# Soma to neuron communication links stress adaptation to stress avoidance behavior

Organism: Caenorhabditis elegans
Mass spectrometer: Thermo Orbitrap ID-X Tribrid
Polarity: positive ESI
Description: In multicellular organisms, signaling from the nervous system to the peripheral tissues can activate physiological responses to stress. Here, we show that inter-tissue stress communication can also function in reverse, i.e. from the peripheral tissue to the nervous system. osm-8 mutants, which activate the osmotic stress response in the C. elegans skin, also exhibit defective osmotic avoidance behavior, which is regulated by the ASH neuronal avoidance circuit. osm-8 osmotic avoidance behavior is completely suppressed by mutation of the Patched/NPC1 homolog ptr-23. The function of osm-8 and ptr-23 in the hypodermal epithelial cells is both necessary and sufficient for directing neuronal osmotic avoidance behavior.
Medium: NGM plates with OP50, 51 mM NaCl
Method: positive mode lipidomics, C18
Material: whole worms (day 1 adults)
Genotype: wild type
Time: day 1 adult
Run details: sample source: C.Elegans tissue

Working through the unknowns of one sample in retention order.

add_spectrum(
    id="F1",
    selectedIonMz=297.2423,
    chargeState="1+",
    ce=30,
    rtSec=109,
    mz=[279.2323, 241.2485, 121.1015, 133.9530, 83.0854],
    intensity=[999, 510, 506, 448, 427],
    ion=["C18H31O2+ loss of H2O", "", "C9H13+", "", "C6H11+"]
)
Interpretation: C18H33O3+; most likely C18H32O3 as [M+H]+. No structure assigned. Class: Fatty Acyls. Confidence 0.73.

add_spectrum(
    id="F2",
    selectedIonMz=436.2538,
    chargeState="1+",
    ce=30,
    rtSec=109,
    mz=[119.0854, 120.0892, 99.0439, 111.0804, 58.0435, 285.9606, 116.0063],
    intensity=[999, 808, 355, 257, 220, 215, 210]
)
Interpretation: Small ions: 119.0854 C9H11+, 111.0804 C7H11O+, 99.0439 C5H7O2+. No formula scored well. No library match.

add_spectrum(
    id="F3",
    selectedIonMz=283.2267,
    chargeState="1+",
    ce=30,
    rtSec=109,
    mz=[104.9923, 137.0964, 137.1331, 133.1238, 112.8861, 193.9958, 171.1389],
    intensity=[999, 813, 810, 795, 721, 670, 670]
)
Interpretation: Best ion formula, uncertain: C17H31O3+. A better scan would help confirm this. The spectrum may be mixed.
